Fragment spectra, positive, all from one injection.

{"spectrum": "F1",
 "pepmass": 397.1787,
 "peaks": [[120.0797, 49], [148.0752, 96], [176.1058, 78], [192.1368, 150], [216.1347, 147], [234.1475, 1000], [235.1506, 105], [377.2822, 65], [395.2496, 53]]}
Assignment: Ion formula probably C19H29N2O5S+. Class: Carboxylic acids and derivatives. tR 260 s.
Assigned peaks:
- m/z 234.1475 C14H20NO2+ (loss of C5H9NO3S)
- m/z 192.1368 C12H18NO+
- m/z 176.1058 C11H14NO+
- m/z 148.0752 C9H10NO+
- m/z 120.0797 C8H10N+

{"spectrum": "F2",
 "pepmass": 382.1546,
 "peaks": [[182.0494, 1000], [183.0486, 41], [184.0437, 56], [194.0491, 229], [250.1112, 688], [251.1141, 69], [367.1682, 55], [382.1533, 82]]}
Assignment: [M+H]+ of C16H23N5O4S, probably CSc1nc(NCC=C(C)C)c2ncn(C3OC(CO)C(O)C3O)c2n1. Class: Purine nucleosides. tR 309 s.
Possible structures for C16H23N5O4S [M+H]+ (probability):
- 77% CSc1nc(NCC=C(C)C)c2ncn(C3OC(CO)C(O)C3O)c2n1
- 23% not listed
Assigned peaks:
- m/z 382.1533 C16H24N5O4S+ (precursor)
- m/z 250.1112 C11H16N5S+ (piece *n1cnc2c(NCC=C(C)C)nc(SC)nc21)
- m/z 194.0491 C7H8N5S+ (loss of C9H16O4)
- m/z 182.0494 C6H8N5S+

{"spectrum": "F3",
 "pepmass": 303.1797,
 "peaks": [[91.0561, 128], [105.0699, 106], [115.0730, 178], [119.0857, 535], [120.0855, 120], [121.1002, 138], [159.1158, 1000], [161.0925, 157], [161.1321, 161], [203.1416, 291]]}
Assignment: Ion formula probably C15H27O6+. tR 245 s.
Assigned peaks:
- m/z 203.1416 C14H19O+ (loss of CH8O5)
- m/z 161.1321 C12H17+ (loss of C3H10O6)
- m/z 159.1158 C12H15+ (loss of C3H12O6)
- m/z 121.1002 C9H13+ (loss of C6H14O6)
- m/z 119.0857 C9H11+ (loss of C6H16O6)
- m/z 105.0699 C8H9+ (loss of C7H18O6)

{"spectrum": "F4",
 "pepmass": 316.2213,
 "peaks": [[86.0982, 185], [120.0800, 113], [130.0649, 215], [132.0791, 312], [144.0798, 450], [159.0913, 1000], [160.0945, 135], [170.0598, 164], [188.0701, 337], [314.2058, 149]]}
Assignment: Ion formula probably C15H30N3O4+. tR 238 s.
Assigned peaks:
- m/z 170.0598 C11H8NO+ (loss of C4H22N2O3)
- m/z 159.0913 C10H11N2+ (loss of C5H19NO4)
- m/z 144.0798 C10H10N+ (loss of C5H20N2O4)
- m/z 132.0791 C9H10N+ (loss of C6H20N2O4)
- m/z 130.0649 C9H8N+ (loss of C6H22N2O4)
- m/z 120.0800 C8H10N+ (loss of C7H20N2O4)

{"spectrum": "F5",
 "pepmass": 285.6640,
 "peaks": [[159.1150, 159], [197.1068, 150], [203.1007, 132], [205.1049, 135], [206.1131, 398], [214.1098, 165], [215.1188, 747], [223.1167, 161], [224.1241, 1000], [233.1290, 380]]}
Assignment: Unknown. tR 331 s.

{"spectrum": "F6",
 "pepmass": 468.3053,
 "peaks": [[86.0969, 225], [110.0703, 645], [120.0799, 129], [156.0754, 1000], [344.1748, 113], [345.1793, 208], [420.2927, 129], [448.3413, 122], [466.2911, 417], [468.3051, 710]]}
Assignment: Ion formula probably C24H42N3O6+. tR 275 s.
Assigned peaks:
- m/z 468.3051 C24H42N3O6+ (precursor)
- m/z 156.0754 C6H10N3O2+
- m/z 120.0799 C8H10N+
- m/z 110.0703 C5H8N3+
- m/z 86.0969 C5H12N+

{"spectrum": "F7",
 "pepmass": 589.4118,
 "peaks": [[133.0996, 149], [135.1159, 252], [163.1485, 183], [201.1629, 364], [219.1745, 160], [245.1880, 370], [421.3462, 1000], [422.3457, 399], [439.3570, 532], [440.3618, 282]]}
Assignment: Likely formula C35H56O7 ([M+H]+, ion C35H57O7+). tR 358 s.
Assigned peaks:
- m/z 440.3618 C30H48O2+•
- m/z 439.3570 C30H47O2+ (loss of C5H10O5)
- m/z 421.3462 C30H45O+ (loss of C5H12O6)
- m/z 245.1880 C17H25O+
- m/z 219.1745 C15H23O+
- m/z 201.1629 C15H21+
- m/z 163.1485 C12H19+
- m/z 135.1159 C10H15+
- m/z 133.0996 C10H13+

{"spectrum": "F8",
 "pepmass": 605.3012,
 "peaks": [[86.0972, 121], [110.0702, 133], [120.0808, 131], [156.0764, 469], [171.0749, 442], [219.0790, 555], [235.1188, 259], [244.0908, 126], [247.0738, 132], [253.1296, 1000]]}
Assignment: Fragments with one fitting formula: 120.0808 C8H10N+, 110.0702 C5H8N3+, 86.0972 C5H12N+. tR 255 s.

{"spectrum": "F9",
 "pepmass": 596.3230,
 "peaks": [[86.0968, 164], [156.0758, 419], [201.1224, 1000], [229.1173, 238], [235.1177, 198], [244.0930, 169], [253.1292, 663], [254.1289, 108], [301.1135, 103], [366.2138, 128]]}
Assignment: Fragments with one fitting formula: 86.0968 C5H12N+. tR 259 s.

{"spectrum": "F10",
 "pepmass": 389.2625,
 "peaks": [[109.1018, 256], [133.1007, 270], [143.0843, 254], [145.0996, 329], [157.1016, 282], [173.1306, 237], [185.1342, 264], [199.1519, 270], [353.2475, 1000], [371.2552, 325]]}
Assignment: Fragments with one fitting formula: 157.1016 C12H13+, 133.1007 C10H13+, 109.1018 C8H13+. tR 292 s.

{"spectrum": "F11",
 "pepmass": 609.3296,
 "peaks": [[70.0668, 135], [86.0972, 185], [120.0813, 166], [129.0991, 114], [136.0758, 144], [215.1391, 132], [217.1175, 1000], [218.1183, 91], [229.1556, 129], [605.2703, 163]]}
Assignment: Likely formula C33H44N4O7 ([M+H]+, ion C33H45N4O7+). Class: Tetrapyrroles and derivatives. A better scan would help confirm this. tR 253 s.
Assigned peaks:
- m/z 229.1556 C14H19N3+•
- m/z 217.1175 C9H17N2O4+
- m/z 215.1391 C10H19N2O3+
- m/z 136.0758 C8H10NO+
- m/z 120.0813 C8H10N+
- m/z 86.0972 C5H12N+

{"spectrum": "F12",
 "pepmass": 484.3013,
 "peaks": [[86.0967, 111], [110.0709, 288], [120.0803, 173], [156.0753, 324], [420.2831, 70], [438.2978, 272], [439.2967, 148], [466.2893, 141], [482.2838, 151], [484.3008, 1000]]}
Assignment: Ion formula probably C24H42N3O7+. A better scan would help confirm this. tR 268 s.
Assigned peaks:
- m/z 484.3008 C24H42N3O7+ (precursor)
- m/z 466.2893 C24H40N3O6+ (loss of H2O)
- m/z 420.2831 C23H38N3O4+ (loss of CH2O2 + H2O)
- m/z 156.0753 C6H10N3O2+
- m/z 120.0803 C8H10N+
- m/z 110.0709 C5H8N3+
- m/z 86.0967 C5H12N+

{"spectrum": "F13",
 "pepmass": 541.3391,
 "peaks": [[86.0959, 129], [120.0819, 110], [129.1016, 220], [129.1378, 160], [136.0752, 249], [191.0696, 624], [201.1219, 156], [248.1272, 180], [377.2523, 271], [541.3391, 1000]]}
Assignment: Ion formula probably C30H45N4O5+. A better scan would help confirm this. tR 221 s.
Assigned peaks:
- m/z 541.3391 C30H45N4O5+ (precursor)
- m/z 377.2523 C20H33N4O3+ (loss of C10H12O2)
- m/z 248.1272 C14H18NO3+
- m/z 201.1219 C9H17N2O3+
- m/z 191.0696 C11H11O3+
- m/z 136.0752 C8H10NO+
- m/z 129.1378 C7H17N2+
- m/z 129.1016 C6H13N2O+
- m/z 86.0959 C5H12N+

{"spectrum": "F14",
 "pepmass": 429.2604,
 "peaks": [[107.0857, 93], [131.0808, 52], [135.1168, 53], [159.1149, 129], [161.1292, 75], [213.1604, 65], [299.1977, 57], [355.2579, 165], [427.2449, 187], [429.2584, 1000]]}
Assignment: Ion formula probably C24H38NaO5+. tR 330 s.
Assigned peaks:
- m/z 429.2584 C24H38NaO5+ (precursor)
- m/z 355.2579 C22H36NaO2+ (loss of C2H2O3)
- m/z 135.1168 C10H15+
- m/z 107.0857 C8H11+

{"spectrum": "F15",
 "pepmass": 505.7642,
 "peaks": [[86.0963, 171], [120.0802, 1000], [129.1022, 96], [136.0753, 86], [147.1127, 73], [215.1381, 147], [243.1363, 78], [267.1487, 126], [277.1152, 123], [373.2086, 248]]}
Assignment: Fragments with one fitting formula: 129.1022 C6H13N2O+, 120.0802 C8H10N+, 86.0963 C5H12N+. tR 245 s.

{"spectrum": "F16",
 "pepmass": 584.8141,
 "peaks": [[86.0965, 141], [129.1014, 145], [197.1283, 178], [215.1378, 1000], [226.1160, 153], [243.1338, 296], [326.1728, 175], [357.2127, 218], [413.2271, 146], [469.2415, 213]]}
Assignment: Fragments with one fitting formula: 86.0965 C5H12N+. tR 220 s.

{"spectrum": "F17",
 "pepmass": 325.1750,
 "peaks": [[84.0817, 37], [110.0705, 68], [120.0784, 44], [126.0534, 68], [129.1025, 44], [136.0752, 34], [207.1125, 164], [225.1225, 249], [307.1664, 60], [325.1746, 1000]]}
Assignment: Fragments with one fitting formula: 129.1025 C6H13N2O+. tR 219 s.

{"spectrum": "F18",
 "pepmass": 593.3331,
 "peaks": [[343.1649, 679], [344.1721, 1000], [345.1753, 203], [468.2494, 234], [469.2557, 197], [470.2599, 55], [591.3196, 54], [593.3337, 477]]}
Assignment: Likely formula C33H44N4O6 ([M+H]+, ion C33H45N4O6+). Class: Tetrapyrroles and derivatives. tR 284 s.
Possible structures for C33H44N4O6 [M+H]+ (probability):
- 12% CCC1=C(C)C(=O)NC1CC1=NC(=Cc2[nH]c(CC3NC(=O)C(CC)C3C)c(C)c2CCC(=O)O)C(CCC(=O)O)=C1C (in silico)
- 4% CCC=C(C)C(Cc1[nH]c(C=C2N=C(CC3NC(=O)C(C)=C3CC)C(C)=C2CCC(=O)O)c(CCC(=O)O)c1C)NC=O
- 84% not listed
Assigned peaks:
- m/z 593.3337 C33H45N4O6+ (precursor)
- m/z 469.2557 C28H37O6+ (loss of C5H8N4)
- m/z 343.1649 C19H23N2O4+

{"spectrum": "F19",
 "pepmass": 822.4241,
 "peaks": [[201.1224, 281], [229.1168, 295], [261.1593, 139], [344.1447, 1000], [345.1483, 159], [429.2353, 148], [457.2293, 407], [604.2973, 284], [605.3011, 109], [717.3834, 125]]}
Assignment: Likely formula C38H59N7O13 ([M+H]+, ion C38H60N7O13+). tR 282 s.
Assigned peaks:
- m/z 261.1593 C15H21N2O2+
- m/z 229.1168 C10H17N2O4+
- m/z 201.1224 C9H17N2O3+

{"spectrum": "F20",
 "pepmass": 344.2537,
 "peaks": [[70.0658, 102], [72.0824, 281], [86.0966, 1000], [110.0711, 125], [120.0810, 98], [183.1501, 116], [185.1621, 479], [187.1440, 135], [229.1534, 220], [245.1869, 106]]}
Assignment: [M+H]+ of C17H33N3O4; a weak lead is Val-Leu-Ile, CCC(C)C(NC(=O)C(CC(C)C)NC(=O)C(N)C(C)C)C(=O)O or something close to it. Class: Polypeptides. tR 237 s.
Possible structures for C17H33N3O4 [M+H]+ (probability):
- 6% Val-Ile-Ile, CCC(C)C(NC(=O)C(NC(=O)C(N)C(C)C)C(C)CC)C(=O)O
- 4% Val-Ile-Leu, CCC(C)C(NC(=O)C(N)C(C)C)C(=O)NC(CC(C)C)C(=O)O
- 3% Val-Leu-Ile, CCC(C)C(NC(=O)C(CC(C)C)NC(=O)C(N)C(C)C)C(=O)O
- 87% not listed
Assigned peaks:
- m/z 245.1869 C15H23N3+•
- m/z 229.1534 C11H21N2O3+ (loss of C6H13NO)
- m/z 187.1440 C9H19N2O2+ (loss of C8H15NO2)
- m/z 120.0810 C8H10N+
- m/z 110.0711 C5H8N3+
- m/z 86.0966 C5H12N+
- m/z 70.0658 C4H8N+

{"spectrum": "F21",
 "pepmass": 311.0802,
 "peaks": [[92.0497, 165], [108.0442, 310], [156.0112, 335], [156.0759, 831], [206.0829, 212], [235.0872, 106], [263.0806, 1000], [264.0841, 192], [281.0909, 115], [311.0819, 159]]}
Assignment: The ion is C12H15N4O4S+. tR 286 s.

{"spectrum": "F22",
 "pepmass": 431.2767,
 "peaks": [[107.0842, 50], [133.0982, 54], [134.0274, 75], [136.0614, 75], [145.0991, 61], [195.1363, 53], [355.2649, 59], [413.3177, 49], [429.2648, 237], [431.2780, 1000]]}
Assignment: Ion formula probably C24H40NaO5+. tR 334 s.

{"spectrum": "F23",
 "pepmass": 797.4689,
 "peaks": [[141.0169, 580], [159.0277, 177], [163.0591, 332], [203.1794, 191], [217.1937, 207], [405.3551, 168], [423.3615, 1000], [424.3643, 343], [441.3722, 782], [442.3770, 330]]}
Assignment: [M+H]+ of C42H68O14; a weak lead is Soyasaponin III, CC1(C)CC(O)C2(C)CCC3(C)C(=CCC4C5(C)CCC(OC6OC(C(=O)O)C(O)C(O)C6OC6OC(CO)C(O)C(O)C6O)C(C)(CO)C5CCC43C)C2C1 or something close to it. Class: Prenol lipids. tR 355 s.
Possible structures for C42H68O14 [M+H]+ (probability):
- 69% Soyasaponin III, CC1(C)CC(O)C2(C)CCC3(C)C(=CCC4C5(C)CCC(OC6OC(C(=O)O)C(O)C(O)C6OC6OC(CO)C(O)C(O)C6O)C(C)(CO)C5CCC43C)C2C1
- 7% CC1(C)CC2C3=CCC4C5(C)CCC(OC6OC(C(=O)O)C(O)C(O)C6OC6OC(CO)C(O)C(O)C6O)C(C)(CO)C5CCC4(C)C3(C)CCC2(C)CC1O
- 24% not listed
Assigned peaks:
- m/z 441.3722 C30H49O2+
- m/z 423.3615 C30H47O+
- m/z 405.3551 C23H49O5+
- m/z 217.1937 C16H25+
- m/z 203.1794 C15H23+
- m/z 163.0591 C6H11O5+
- m/z 159.0277 C6H7O5+
- m/z 141.0169 C6H5O4+

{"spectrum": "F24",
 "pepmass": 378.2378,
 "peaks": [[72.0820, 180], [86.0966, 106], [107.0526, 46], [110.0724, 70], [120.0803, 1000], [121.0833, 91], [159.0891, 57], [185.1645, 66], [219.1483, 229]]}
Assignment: Likely formula C20H31N3O4 ([M+H]+, ion C20H32N3O4+). tR 255 s.
Possible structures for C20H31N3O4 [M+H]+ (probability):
- 5% Phe-Val-Ile, CCC(C)C(NC(=O)C(NC(=O)C(N)Cc1ccccc1)C(C)C)C(=O)O
- 5% Phe-Leu-Val, CC(C)CC(NC(=O)C(N)Cc1ccccc1)C(=O)NC(C(=O)O)C(C)C
- 4% Phe-Ile-Val, CCC(C)C(NC(=O)C(N)Cc1ccccc1)C(=O)NC(C(=O)O)C(C)C
- 86% not listed
Assigned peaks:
- m/z 219.1483 C13H19N2O+ (loss of C7H13NO3)
- m/z 185.1645 C10H21N2O+ (loss of C10H11NO3)
- m/z 120.0803 C8H10N+
- m/z 86.0966 C5H12N+

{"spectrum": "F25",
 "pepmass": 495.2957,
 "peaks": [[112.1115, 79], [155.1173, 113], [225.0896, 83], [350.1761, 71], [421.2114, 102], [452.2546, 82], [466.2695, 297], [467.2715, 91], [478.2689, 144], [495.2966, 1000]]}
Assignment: Likely formula C28H38N4O4 ([M+H]+, ion C28H39N4O4+). Class: Macrolactams. tR 222 s.
Possible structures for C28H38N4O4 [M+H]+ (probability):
- 17% O=C1CC2NCCCNCCCCN(CCCN1)C(=O)CCc1ccc(O)c(c1)Oc1ccc2cc1 (in silico)
- 83% not listed
Assigned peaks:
- m/z 495.2966 C28H39N4O4+ (precursor)
- m/z 478.2689 C28H36N3O4+ (loss of NH3)
- m/z 466.2695 C27H36N3O4+ (loss of CH3N)
- m/z 452.2546 C26H34N3O4+ (loss of C2H5N)
- m/z 421.2114 C25H29N2O4+ (loss of C3H10N2)
- m/z 225.0896 C15H13O2+
- m/z 155.1173 C8H15N2O+
- m/z 112.1115 C7H14N+

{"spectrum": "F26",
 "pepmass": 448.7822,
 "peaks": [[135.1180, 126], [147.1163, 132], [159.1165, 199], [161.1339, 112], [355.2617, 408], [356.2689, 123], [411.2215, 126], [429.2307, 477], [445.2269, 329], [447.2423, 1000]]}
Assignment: Fragments with one fitting formula: 159.1165 C12H15+, 147.1163 C11H15+. tR 332 s.

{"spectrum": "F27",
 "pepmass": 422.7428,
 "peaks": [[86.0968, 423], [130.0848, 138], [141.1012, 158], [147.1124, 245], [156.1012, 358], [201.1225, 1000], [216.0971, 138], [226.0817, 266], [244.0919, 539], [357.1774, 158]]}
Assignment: Fragments with one fitting formula: 86.0968 C5H12N+. tR 241 s.

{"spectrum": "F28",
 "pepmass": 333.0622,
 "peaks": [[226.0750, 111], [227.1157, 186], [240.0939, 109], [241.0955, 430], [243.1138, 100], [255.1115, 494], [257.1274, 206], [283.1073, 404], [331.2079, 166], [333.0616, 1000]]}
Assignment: The ion is C12H14N4NaO4S+. This ion alone may not settle the call. Much of the strong signal is not assigned to this ion. tR 276 s.

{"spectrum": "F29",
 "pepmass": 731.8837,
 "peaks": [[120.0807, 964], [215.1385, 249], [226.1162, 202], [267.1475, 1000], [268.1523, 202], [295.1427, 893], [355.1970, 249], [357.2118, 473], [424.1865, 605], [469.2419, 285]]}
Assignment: Fragments with one fitting formula: 120.0807 C8H10N+. tR 259 s.

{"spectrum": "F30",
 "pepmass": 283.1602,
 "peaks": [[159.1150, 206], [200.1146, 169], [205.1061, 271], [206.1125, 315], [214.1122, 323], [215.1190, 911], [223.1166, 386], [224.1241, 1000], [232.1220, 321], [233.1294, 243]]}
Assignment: Unknown. tR 331 s.

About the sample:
Sample origin: Mus musculus
Mass spectrometer: maXis
Preparation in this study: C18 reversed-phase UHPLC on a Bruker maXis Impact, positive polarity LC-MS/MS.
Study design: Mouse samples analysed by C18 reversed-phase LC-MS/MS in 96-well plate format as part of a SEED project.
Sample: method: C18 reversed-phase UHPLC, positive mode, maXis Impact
Data set: SEED - select analysis files
Tags: SEED
Repository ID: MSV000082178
